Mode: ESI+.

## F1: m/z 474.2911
72.081 51
74.097 335
87.044 327 C4H7O2+
89.060 999 C4H9O2+
103.039 65 C4H7O3+
113.060 382 C6H9O2+
133.086 350 C6H13O3+
233.243 36
Which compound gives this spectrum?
Composition C20H44NO11+; not identified further. This scan alone may not settle the call. RT = 227 s

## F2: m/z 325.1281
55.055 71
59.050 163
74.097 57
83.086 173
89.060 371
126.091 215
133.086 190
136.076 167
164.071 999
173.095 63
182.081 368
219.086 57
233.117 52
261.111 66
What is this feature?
Tentative composition C16H21O7+. Some main peaks are unassigned, so the spectrum may be mixed. RT = 222 s

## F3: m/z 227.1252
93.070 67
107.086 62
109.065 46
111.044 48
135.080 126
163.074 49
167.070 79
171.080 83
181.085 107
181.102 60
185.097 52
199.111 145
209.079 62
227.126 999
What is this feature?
Composition C10H20NaO4+; not identified further. This ion alone may not settle the call. RT = 218 s

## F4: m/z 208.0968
55.055 105 C4H7+ loss of C7H7NO3
80.050 69 C5H6N+ loss of C6H8O3
84.081 126 C5H10N+ loss of C6H4O3
101.060 125 C5H9O2+ loss of C6H5NO
108.045 209 C6H6NO+ loss of C5H8O2
112.076 431 C6H10NO+ loss of C5H4O2
120.056 999
120.081 116 C8H10N+ loss of C3H4O3
122.060 94
140.070 102 C7H10NO2+ loss of C4H4O
148.075 54 C9H10NO+ loss of C2H4O2
162.091 68 C10H12NO+ loss of CH2O2
180.101 83 C10H14NO2+ loss of CO
208.096 130 C11H14NO3+ precursor
What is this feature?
Composition C11H14NO3+; not identified further. RT = 207 s

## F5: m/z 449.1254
74.097 42
81.070 92 C6H9+
97.005 137 CH6O3P+
99.081 61 C6H11O+
135.021 35
177.068 999 C7H14O3P+
195.078 30
220.948 60
273.065 58 C8H19O6P2+ loss of C7H13O3P
391.192 57
449.126 44 C15H32O9P3+ precursor
What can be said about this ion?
[M+H]+ of C15H31O9P3; best candidate, uncertain: CCC1(COP(C)(=O)OCC2(CC)COP(C)(=O)OC2)COP(C)(=O)OC1. Class: Organic phosphonic acids and derivatives. RT = 219 s.
Candidates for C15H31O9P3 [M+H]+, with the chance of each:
  0.67 CCC1(COP(C)(=O)OCC2(CC)COP(C)(=O)OC2)COP(C)(=O)OC1
  0.33 other

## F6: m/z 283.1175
107.086 131 C8H11+ loss of C6H8O6
131.085 124 C10H11+ loss of C4H8O6
149.096 113 C10H13O+ loss of C4H6O5
163.075 123 C10H11O2+ loss of C4H8O4
173.096 153 C12H13O+ loss of C2H6O5
177.091 283 C11H13O2+ loss of C3H6O4
191.106 178
195.101 312 C11H15O3+ loss of C3H4O3
211.059 394
219.102 189 C13H15O3+ loss of CH2O2 + H2O
219.218 172
237.113 172 C13H17O4+ loss of CH2O2
266.998 173
268.977 999
Identity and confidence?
Likely formula C14H18O6 ([M+H]+, ion C14H19O6+). RT = 205 s.
Candidates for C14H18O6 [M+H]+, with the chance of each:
  0.41 CC1CCC2C(=O)C(=O)OC3OC4(C)CCC1C32OO4
  0.04 CC1=C(CCC(C)(O)C(=O)O)C(=O)C2(C)OC2(C)C1=O
  0.55 other

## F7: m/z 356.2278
59.050 208 C3H7O+
74.097 315
87.044 71 C4H7O2+
89.060 95 C4H9O2+
101.060 62 C5H9O2+
103.039 999 C4H7O3+
117.055 70 C5H9O3+
119.070 83 C5H11O3+
127.076 542 C7H11O2+
147.066 173 C6H11O4+
218.267 176
275.128 54
293.139 59
321.133 67
What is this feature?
Tentative composition C15H34NO8+. RT = 233 s

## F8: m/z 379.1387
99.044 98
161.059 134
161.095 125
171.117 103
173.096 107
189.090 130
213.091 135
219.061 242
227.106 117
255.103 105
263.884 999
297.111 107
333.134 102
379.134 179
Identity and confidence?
Tentative composition C19H23O8+. RT = 219 s

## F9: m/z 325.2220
59.050 192 C3H7O+
74.097 104
89.060 999 C4H9O2+
133.086 571 C6H13O3+ loss of C9H20O4
149.096 73 C10H13O+ loss of C5H20O6
159.080 75 C11H11O+ loss of C4H22O6
173.096 113 C12H13O+ loss of C3H20O6
177.091 79 C11H13O2+ loss of C4H20O5
187.112 96
201.091 90
215.106 96
219.101 89
233.116 102
261.111 131
What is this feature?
Likely formula C15H32O7 ([M+H]+, ion C15H33O7+). RT = 227 s

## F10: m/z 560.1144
56.022 34
74.097 101 C4H12N+
77.034 31
96.054 35
138.055 324 C7H8NO2+
149.998 30
153.079 51
168.065 55 C6H12F2NS+
185.052 231
200.038 999
369.917 31
Identity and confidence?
Likely formula C22H23F2N3O10S ([M+H]+, ion C22H24F2N3O10S+). RT = 197 s.
Candidates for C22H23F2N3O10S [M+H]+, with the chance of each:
  0.17 COc1ccnc(CS(=O)c2nc3ccc(OC(F)F)cc3n2C2OC(C(=O)O)C(O)C(O)C2O)c1OC (in silico)
  0.83 other

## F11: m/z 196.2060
55.055 46 C4H7+ loss of C9H19N
55.935 11
83.086 167 C6H11+ loss of C7H15N
112.112 14 C7H14N+ loss of C6H12
114.128 336 C7H16N+ loss of C6H10
150.091 24
164.035 18
178.086 13
196.206 999 C13H26N+ precursor
What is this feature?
[M+H]+ of C13H25N; best candidate, uncertain: N,N-Dicyclohexylmethylamine, CN(C1CCCCC1)C1CCCCC1. Class: Organonitrogen compounds. RT = 207 s.
Candidates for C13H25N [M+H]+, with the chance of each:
  0.59 N,N-Dicyclohexylmethylamine, CN(C1CCCCC1)C1CCCCC1
  0.07 N-hept-6-enylcyclohexanamine, C=CCCCCCNC1CCCCC1
  0.34 other

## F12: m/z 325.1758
55.055 52 C4H7+
59.050 187 C3H7O+
74.097 94 C4H12N+
83.050 48 C5H7O+
83.086 115 C6H11+
89.060 239 C4H9O2+
107.086 44 C8H11+
126.092 276 C7H12NO+ loss of C9H13NO4
133.086 151 C6H13O3+ loss of C10H12N2O2
136.076 170 C8H10NO+ loss of C8H15NO4
164.071 999 C9H10NO2+ loss of C7H15NO3
173.096 50 C12H13O+ loss of C4H12N2O4
182.081 381 C9H12NO3+ loss of C7H13NO2
215.108 48 C14H15O2+ loss of C2H10N2O3
Best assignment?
Tentative composition C16H25N2O5+. The call may need more than this one scan. RT = 223 s

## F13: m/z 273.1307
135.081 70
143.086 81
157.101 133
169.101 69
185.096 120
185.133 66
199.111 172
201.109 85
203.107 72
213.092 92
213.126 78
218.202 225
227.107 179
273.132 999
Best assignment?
Tentative composition C11H22NaO6+. This ion alone may not settle the call. RT = 204 s

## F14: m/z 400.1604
57.071 46 C4H9+
57.896 45
59.050 70 C3H7O+
74.097 475 C4H12N+
87.044 208 C4H7O2+
89.060 225 C4H9O2+
103.039 999 C4H7O3+
113.060 83 C6H9O2+
133.086 149 C6H13O3+
147.065 70 C6H11O4+
177.112 47 C8H17O4+
199.111 53
307.175 51
319.118 70 C17H19O6+ loss of CH7NO3
What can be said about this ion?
Tentative composition C18H26NO9+. RT = 204 s

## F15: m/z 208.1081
58.029 999 C2H4NO+ loss of C8H10N2O
65.039 52 C5H5+ loss of C5H9N3O2
92.050 737 C6H6N+ loss of C4H8N2O2
93.058 39
94.066 232 C6H8N+ loss of C4H6N2O2
104.050 48 C7H6N+ loss of C3H8N2O2
106.065 70 C7H8N+ loss of C3H6N2O2
119.037 69
120.045 406 C7H6NO+ loss of C3H8N2O
133.076 48 C8H9N2+ loss of C2H5NO2
149.071 174 C8H9N2O+ loss of C2H5NO
162.090 38
178.074 63
190.085 59
Which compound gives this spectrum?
Likely formula C10H13N3O2 ([M+H]+, ion C10H14N3O2+). RT = 218 s.
Candidates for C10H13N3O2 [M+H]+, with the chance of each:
  0.12 CNC(=O)C(=O)N(NC)c1ccccc1 (in silico)
  0.03 1-(methylamino)-3-(2-oxoethyl)-1-phenylurea, CNN(C(=O)NCC=O)c1ccccc1
  0.03 CNN(C(=O)N(C)C=O)c1ccccc1 (in silico)
  0.82 other

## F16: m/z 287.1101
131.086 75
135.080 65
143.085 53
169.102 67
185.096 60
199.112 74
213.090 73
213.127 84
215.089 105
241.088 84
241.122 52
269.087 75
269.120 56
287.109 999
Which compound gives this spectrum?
Tentative composition C11H20NaO7+. This ion alone may not settle the call. RT = 195 s

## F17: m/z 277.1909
57.071 34 C4H9+
85.102 47 C6H13+ loss of C10H12N2O2
94.065 100 C6H8N+ loss of C10H17NO2
147.092 54 C9H11N2+ loss of C7H14O2
148.075 32 C9H10NO+ loss of C7H15NO
161.096 45 C11H13O+ loss of C5H12N2O
175.087 439 C10H11N2O+ loss of C6H14O
176.071 228 C10H10NO2+ loss of C6H15N
185.096 52 C13H13O+ loss of C3H12N2O
189.091 44 C12H13O2+ loss of C4H12N2
193.097 680 C10H13N2O2+ loss of C6H12
203.107 43 C13H15O2+ loss of C3H10N2
231.102 58
277.191 999 C16H25N2O2+ precursor
What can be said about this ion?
Likely formula C16H24N2O2 ([M+H]+, ion C16H25N2O2+). RT = 234 s

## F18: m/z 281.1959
59.050 355 C3H7O+
73.047 112
89.060 999 C4H9O2+ loss of C9H20O4
91.058 129
121.065 64 C8H9O+ loss of C5H20O5
147.080 71 C10H11O+ loss of C3H18O5
147.101 71 C7H15O3+ loss of C6H14O3
161.096 89
175.075 86
175.112 72
189.091 67
203.106 64
235.096 66
266.999 290
Best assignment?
Likely formula C13H28O6 ([M+H]+, ion C13H29O6+). RT = 209 s

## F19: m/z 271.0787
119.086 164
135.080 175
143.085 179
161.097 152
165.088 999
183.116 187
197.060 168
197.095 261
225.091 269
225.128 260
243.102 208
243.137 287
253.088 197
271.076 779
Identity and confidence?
Tentative composition C10H16NaO7+. This ion alone may not settle the call. RT = 215 s

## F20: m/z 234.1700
58.066 176 C3H8N+ loss of C8H16O4
59.050 151 C3H7O+ loss of C8H17NO3
73.029 96 C3H5O2+ loss of C8H19NO2
86.061 260 C4H8NO+ loss of C7H16O3
87.081 58 C5H11O+ loss of C6H13NO3
88.022 71
102.055 82 C4H8NO2+ loss of C7H16O2
104.107 474 C5H14NO+ loss of C6H10O3
170.117 98 C9H16NO2+ loss of C2H8O2
188.069 57
188.128 999 C9H18NO3+ loss of C2H6O
206.083 64
217.008 400
234.169 62 C11H24NO4+ precursor
Which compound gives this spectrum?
[M+H]+ of C11H23NO4; best candidate, uncertain: N-(3-ethoxypropyl)-2,4-dihydroxy-3,3-dimethylbutanamide, CCOCCCNC(=O)C(O)C(C)(C)CO. Class: Organooxygen compounds. RT = 195 s.
Candidates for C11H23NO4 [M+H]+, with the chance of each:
  0.64 N-(3-ethoxypropyl)-2,4-dihydroxy-3,3-dimethylbutanamide, CCOCCCNC(=O)C(O)C(C)(C)CO
  0.05 2,4-dihydroxy-N-(4-hydroxypentyl)-3,3-dimethylbutanamide, CC(O)CCCNC(=O)C(O)C(C)(C)CO
  0.31 other

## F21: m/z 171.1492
55.055 123 C4H7+ loss of C5H12N2O
71.050 38
72.045 847 C3H6NO+ loss of C6H13N
83.050 33
83.086 251 C6H11+ loss of C3H8N2O
89.071 999 C3H9N2O+ loss of C6H10
107.086 50 C8H11+ loss of CH8N2O
125.096 55 C8H13O+ loss of CH6N2
128.062 36
143.085 51
143.107 41
148.977 37
156.093 62
171.149 759 C9H19N2O+ precursor
What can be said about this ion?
Likely formula C9H18N2O ([M+H]+, ion C9H19N2O+). RT = 212 s.
Candidates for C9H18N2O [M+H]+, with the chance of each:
  0.23 3-Cyclohexyl-1,1-dimethylurea, CN(C)C(=O)NC1CCCCC1
  0.77 other

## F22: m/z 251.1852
59.050 938 C3H7O+ loss of C9H20O4
74.061 476
91.055 999 C7H7+ loss of C5H20O5
108.081 326
116.071 565
117.091 68 C6H13O2+ loss of C6H14O3
135.080 50 C9H11O+ loss of C3H16O4
144.065 76
145.101 66
149.096 51 C10H13O+ loss of C2H14O4
187.112 53
191.107 52
205.085 57
205.122 60
What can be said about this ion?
Tentatively Tetrapropylene glycol, CC(O)COC(C)COC(C)COC(C)CO or a related isomer (C12H26O5, [M+H]+). RT = 219 s.
Candidates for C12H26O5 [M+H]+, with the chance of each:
  0.39 Tetrapropylene glycol, CC(O)COC(C)COC(C)COC(C)CO
  0.61 other

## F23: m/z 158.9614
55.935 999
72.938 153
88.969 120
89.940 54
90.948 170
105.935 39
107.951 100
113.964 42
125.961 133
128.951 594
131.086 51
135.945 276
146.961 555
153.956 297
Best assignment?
Likely inorganic or metal-containing ion. RT = 217 s

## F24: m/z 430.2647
57.071 59 C4H9+
74.097 834
87.045 212 C4H7O2+
89.060 999 C4H9O2+
99.045 69 C5H7O2+
113.060 397 C6H9O2+
133.086 420 C6H13O3+
171.080 58 C12H11O+
187.169 59 C11H23O2+
216.123 202 C10H18NO4+
217.747 202
229.122 65 C15H17O2+
303.340 75
331.157 65
Identity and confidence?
Tentative composition C18H40NO10+. This scan alone may not settle the call. RT = 214 s

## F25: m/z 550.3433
57.034 54 C3H5O+
74.097 89
83.050 37
87.044 95 C4H7O2+
89.060 999 C4H9O2+
101.060 114 C5H9O2+
107.071 39
133.086 570 C6H13O3+
145.086 61 C7H13O3+
146.123 36
177.112 98 C8H17O4+
221.819 75
Best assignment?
Tentatively OCCOCCOCCOCC(COCCOCCO)(COCCOCCO)COCCOCCO or a related isomer (C23H48O13, [M+NH4]+). RT = 198 s

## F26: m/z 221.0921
56.050 999 C3H6N+ loss of C8H7NO3
73.047 252
91.058 311
92.050 179 C6H6N+ loss of C5H7NO3
102.055 124 C4H8NO2+ loss of C7H5NO
119.086 85 C9H11+ loss of C2H2N2O3
120.044 94 C7H6NO+ loss of C4H7NO2
133.101 84 C10H13+ loss of CN2O3
147.081 132 C10H11O+ loss of CH2N2O2
161.096 77
175.075 117
175.111 117
193.049 84
221.091 235 C11H13N2O3+ precursor
Best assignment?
Likely formula C11H12N2O3 ([M+H]+, ion C11H13N2O3+). RT = 198 s.
Candidates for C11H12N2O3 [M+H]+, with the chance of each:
  0.18 1-(phenylcarbamoyl)azetidine-2-carboxylic acid, O=C(O)C1CCN1C(=O)Nc1ccccc1
  0.82 other

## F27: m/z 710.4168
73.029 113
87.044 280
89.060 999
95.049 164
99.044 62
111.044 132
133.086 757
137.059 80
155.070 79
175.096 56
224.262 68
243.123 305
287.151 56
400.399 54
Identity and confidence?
By mass alone: 155.070 C8H11O3+, 133.086 C6H13O3+, 111.044 C6H7O2+, 99.044 C5H7O2+, 95.049 C6H7O+, 89.060 C4H9O2+, 87.044 C4H7O2+, 73.029 C3H5O2+. RT = 212 s

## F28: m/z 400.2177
59.050 40
74.097 294 C4H12N+
87.045 192 C4H7O2+
89.060 185 C4H9O2+
103.039 999 C4H7O3+
103.075 34
113.060 93 C6H9O2+
131.071 73 C6H11O3+
133.086 81 C6H13O3+
147.065 69 C6H11O4+
220.001 68
307.174 40
319.118 43
365.122 37
What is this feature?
Tentative composition C16H34NO10+. RT = 205 s

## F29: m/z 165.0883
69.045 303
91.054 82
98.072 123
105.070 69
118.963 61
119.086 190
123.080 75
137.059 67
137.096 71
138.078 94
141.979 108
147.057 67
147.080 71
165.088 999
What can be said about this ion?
Composition C6H9N6+; not identified further. This scan alone may not settle the call. RT = 212 s

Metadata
Source given for the study: environmental samples
Acquired on: Q Exactive HF
Study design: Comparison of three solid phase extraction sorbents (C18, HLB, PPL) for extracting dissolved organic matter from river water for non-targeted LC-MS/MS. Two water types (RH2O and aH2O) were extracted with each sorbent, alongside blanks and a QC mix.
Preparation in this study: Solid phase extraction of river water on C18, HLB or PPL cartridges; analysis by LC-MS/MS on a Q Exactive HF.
Material: river water dissolved organic matter
Extract: PPL solid phase extraction
Data set: Optimization of Solid Phase Extraction for non-targeted LC-MS/MS analysis of river dissolved organic matter
Tags: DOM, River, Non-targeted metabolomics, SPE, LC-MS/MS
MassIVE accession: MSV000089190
